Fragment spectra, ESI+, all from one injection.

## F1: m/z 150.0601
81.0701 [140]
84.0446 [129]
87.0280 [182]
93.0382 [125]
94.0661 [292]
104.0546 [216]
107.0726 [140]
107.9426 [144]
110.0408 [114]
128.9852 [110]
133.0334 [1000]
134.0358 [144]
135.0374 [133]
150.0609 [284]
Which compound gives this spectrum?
Ion formula probably C5H12NO2S+. Estimated probability 0.71. It comes off at 0.5 min.
Peak assignments: 133.0334: C5H9O2S+ (loss of NH3); 104.0546: C4H10NS+ (loss of CH2O2); 93.0382: C3H9OS+ (loss of C2H3NO); 87.0280: C4H7S+ (loss of CH5NO2); 84.0446: C4H6NO+ (loss of CH6OS)

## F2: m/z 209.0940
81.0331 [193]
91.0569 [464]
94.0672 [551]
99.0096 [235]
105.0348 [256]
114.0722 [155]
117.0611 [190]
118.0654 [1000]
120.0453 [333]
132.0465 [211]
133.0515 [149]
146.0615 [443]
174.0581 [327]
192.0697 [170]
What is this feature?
Composition C10H13N2O3+; not identified further. A better scan would help confirm this. It comes off at 0.7 min.

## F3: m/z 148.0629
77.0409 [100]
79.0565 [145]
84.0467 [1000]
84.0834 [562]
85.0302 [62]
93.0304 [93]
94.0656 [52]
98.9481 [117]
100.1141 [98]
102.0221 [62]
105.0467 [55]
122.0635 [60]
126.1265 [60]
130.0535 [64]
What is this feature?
Precursor loses CH2O2 + H2O to 84.0467. Low-mass fragments fit 94.0656 C6H8N+. No confident formula. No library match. It comes off at 0.7 min.

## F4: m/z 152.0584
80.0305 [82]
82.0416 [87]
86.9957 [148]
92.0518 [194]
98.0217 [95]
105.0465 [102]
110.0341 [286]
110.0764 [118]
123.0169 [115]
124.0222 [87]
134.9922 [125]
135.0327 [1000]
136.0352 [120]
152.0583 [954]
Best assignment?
Composition C5H6N5O+; not identified further. A better scan would help confirm this. It comes off at 0.8 min.

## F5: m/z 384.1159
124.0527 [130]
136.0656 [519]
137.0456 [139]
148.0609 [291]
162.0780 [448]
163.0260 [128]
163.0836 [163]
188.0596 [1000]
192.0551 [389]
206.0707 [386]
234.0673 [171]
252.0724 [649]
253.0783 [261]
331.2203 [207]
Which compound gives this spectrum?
Likely S-N6-succinyladenosine, O=C(O)CC(Nc1ncnc2c1ncn2C1OC(CO)C(O)C1O)C(=O)O (C14H17N5O8, [M+H]+). Estimated probability 0.78. It comes off at 1.6 min.
Peak assignments: 252.0724: C9H10N5O4+ (piece *n1cnc2c(NC(CC(=O)O)C(=O)O)ncnc21); 206.0707: C13H8N3+ (loss of CH10N2O8); 162.0780: C7H8N5+
Structure candidates for C14H17N5O8 [M+H]+, most likely first: S-N6-succinyladenosine, O=C(O)CC(Nc1ncnc2c1ncn2C1OC(CO)C(O)C1O)C(=O)O: 0.78; something else: 0.22

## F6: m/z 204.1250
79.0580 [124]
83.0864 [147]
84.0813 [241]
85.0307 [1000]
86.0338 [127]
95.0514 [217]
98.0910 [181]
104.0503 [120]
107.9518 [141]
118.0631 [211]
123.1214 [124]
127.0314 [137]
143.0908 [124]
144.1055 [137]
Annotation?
Ion formula probably C9H18NO4+. Some main peaks are unassigned, so the spectrum may be mixed. It comes off at 2.2 min.

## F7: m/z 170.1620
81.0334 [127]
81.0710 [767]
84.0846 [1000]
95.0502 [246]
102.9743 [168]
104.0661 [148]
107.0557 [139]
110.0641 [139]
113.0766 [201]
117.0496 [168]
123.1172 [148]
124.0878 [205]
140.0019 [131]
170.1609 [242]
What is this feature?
No confident formula. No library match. It comes off at 2.3 min.

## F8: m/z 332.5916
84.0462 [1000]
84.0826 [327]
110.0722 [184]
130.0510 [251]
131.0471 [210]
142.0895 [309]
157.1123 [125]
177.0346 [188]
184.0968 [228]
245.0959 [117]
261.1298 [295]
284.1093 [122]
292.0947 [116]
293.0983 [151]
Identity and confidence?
No confident formula. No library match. It comes off at 2.3 min.

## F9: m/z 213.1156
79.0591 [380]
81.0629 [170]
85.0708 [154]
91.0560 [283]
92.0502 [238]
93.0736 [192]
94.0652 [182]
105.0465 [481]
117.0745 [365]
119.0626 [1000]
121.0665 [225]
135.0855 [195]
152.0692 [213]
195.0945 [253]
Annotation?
Ion formula probably C12H13N4+. A better scan would help confirm this. Some main peaks are unassigned, so the spectrum may be mixed. It comes off at 2.5 min.

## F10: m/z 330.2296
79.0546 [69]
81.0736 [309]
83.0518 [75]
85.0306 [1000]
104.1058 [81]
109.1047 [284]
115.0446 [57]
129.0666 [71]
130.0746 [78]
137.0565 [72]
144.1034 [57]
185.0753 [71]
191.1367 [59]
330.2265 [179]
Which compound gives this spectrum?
Ion formula probably C17H32NO5+. A better scan would help confirm this. Some main peaks are unassigned, so the spectrum may be mixed. It comes off at 2.6 min.

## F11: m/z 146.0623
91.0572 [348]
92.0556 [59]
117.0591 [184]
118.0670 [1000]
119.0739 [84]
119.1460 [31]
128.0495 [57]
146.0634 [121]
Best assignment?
Precursor loses CO to 118.0670. Ranked ion formulas (unconfirmed): C6H12NOS+, score 0.66. Assuming C6H12NOS+: fragments: 118.0670 C5H12NS+, 91.0572 C4H11S+. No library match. It comes off at 2.6 min.

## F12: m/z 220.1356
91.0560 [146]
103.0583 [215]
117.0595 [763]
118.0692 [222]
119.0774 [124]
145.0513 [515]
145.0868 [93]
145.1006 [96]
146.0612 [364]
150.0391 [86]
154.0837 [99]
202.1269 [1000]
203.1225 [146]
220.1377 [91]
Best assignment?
Composition C13H18NO2+; not identified further. A better scan would help confirm this. It comes off at 2.8 min.

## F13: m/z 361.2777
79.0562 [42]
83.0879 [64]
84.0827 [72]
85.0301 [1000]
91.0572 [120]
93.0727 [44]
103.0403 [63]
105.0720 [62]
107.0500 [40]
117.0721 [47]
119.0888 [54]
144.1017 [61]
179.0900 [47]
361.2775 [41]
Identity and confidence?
Low-mass fragments fit 85.0301 C4H5O2+. Ranked ion formulas (unconfirmed): C20H41O3S+, score 0.24; C23H37O3+, score 0.14. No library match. It comes off at 2.9 min.

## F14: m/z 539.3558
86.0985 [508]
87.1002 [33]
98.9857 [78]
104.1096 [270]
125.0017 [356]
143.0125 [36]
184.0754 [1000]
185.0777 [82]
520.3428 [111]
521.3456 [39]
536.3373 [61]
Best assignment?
Probably LPC 18:1;O or its isomer PC O-18:1;O, C26H52NO8P, as [M+H]+. The selected precursor is its M+1 isotope peak. Estimated probability 0.72. It comes off at 3.1 min.

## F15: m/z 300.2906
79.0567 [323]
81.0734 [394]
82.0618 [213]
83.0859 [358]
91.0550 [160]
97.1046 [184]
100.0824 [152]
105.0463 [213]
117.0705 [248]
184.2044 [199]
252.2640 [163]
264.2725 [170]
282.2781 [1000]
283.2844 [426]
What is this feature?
Composition C18H38NO2+; not identified further. Some main peaks are unassigned, so the spectrum may be mixed. It comes off at 3.2 min.

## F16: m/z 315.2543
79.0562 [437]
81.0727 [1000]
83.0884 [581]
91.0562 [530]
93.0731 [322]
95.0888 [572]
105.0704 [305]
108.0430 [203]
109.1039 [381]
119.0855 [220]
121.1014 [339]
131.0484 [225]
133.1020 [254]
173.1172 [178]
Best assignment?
Low-mass fragments fit 105.0704 C8H9+. No confident formula. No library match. It comes off at 3.3 min.

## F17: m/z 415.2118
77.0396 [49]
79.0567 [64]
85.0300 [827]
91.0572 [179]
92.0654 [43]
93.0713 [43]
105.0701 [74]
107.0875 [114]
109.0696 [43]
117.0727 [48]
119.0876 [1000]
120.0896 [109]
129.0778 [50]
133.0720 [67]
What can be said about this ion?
Likely formula C22H32O6 ([M+Na]+, ion C22H32NaO6+). Some main peaks are unassigned, so the spectrum may be mixed. It comes off at 3.3 min.

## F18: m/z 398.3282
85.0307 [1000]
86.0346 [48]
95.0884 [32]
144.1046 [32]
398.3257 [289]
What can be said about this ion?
Composition C23H44NO4+; not identified further. A better scan would help confirm this. Some main peaks are unassigned, so the spectrum may be mixed. It comes off at 3.3 min.

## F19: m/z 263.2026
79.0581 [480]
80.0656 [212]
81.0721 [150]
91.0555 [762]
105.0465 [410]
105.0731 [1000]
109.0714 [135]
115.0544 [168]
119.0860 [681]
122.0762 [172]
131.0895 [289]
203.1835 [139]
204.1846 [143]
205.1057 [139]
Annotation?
Composition C17H27O2+; not identified further. A better scan would help confirm this. Some main peaks are unassigned, so the spectrum may be mixed. It comes off at 3.4 min.

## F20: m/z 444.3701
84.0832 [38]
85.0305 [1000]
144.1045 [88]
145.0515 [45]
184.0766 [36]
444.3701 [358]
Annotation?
Ion formula probably C25H50NO5+. A better scan would help confirm this. Some main peaks are unassigned, so the spectrum may be mixed. It comes off at 3.4 min.

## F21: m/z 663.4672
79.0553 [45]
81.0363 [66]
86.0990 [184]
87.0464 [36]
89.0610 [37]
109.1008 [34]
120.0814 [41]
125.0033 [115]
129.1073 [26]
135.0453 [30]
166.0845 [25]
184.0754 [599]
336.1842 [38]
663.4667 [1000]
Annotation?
Low-mass fragments fit 120.0814 C8H10N+, 89.0610 C4H9O2+, 79.0553 C6H7+. No confident formula. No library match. It comes off at 3.9 min.

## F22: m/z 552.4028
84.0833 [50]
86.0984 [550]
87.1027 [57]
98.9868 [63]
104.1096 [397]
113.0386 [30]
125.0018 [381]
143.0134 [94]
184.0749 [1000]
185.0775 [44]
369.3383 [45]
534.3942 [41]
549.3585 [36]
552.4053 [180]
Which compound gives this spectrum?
Likely formula C28H58NO7P ([M+H]+, ion C28H59NO7P+). Estimated probability 0.93. It comes off at 4.0 min.
Peak assignments: 552.4053: precursor; 534.3942: C28H57NO6P+ (loss of H2O); 369.3383: C23H45O3+ (loss of C5H14NO4P)

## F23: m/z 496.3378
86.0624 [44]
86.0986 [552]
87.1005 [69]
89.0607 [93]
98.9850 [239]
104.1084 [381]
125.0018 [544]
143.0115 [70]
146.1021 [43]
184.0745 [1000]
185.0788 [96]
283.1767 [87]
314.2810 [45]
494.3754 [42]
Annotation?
Composition C24H51NO7P+; not identified further. A better scan would help confirm this. Estimated probability 0.98. It comes off at 4.1 min.
Peak assignments: 104.1084: C5H14NO+; 98.9850: H4O4P+

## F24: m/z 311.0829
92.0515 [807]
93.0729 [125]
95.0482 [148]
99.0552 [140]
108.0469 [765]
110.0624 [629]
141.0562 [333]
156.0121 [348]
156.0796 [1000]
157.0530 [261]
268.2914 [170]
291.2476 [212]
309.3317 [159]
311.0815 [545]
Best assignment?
Tentatively Sulfadimethoxine, COc1cc(NS(=O)(=O)c2ccc(N)cc2)nc(OC)n1 (C12H14N4O4S, [M+H]+). Estimated probability 0.58. It comes off at 5.5 min.
Peak assignments: 311.0815: precursor; 157.0530: C5H9N4S+ (loss of C7H6O4); 156.0796: C11H10N+ (loss of CH5N3O4S); 156.0121: C6H6NO2S+ (loss of C6H9N3O2); 141.0562: C7H9O3+ (loss of C5H6N4OS); 108.0469: C3H10NOS+; 99.0552: C4H7N2O+; 95.0482: C6H7O+; 92.0515: C3H10NS+
Structure candidates for C12H14N4O4S [M+H]+, most likely first: Sulfadimethoxine, COc1cc(NS(=O)(=O)c2ccc(N)cc2)nc(OC)n1: 0.58; Sulfadoxine, COc1ncnc(NS(=O)(=O)c2ccc(N)cc2)c1OC: 0.12; sulphamoprine, COc1cc(OC)nc(NS(=O)(=O)c2ccc(N)cc2)n1: 0.07; something else: 0.23

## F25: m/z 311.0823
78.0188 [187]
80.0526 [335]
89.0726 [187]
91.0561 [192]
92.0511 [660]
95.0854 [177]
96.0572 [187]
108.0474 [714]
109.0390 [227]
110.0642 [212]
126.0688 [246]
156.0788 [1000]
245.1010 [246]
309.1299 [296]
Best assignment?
Likely Sulfadimethoxine, COc1cc(NS(=O)(=O)c2ccc(N)cc2)nc(OC)n1 (C12H14N4O4S, [M+H]+). Estimated probability 0.79. It comes off at 6.1 min.
Peak assignments: 245.1010: C12H13N4O2+ (loss of H2O2S); 109.0390: C5H5N2O+; 108.0474: C3H10NOS+; 95.0854: C7H11+; 92.0511: C6H6N+ (piece *c1ccc(N)cc1); 91.0561: C4H11S+; 89.0726: C3H9N2O+; 78.0188: CH4NO3+
Structure candidates for C12H14N4O4S [M+H]+, most likely first: Sulfadimethoxine, COc1cc(NS(=O)(=O)c2ccc(N)cc2)nc(OC)n1: 0.79; sulphamoprine, COc1cc(OC)nc(NS(=O)(=O)c2ccc(N)cc2)n1: 0.07; Sulfadoxine, COc1ncnc(NS(=O)(=O)c2ccc(N)cc2)c1OC: 0.05; something else: 0.09

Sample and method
Sample origin: Mus musculus
Instrument: maXis
Study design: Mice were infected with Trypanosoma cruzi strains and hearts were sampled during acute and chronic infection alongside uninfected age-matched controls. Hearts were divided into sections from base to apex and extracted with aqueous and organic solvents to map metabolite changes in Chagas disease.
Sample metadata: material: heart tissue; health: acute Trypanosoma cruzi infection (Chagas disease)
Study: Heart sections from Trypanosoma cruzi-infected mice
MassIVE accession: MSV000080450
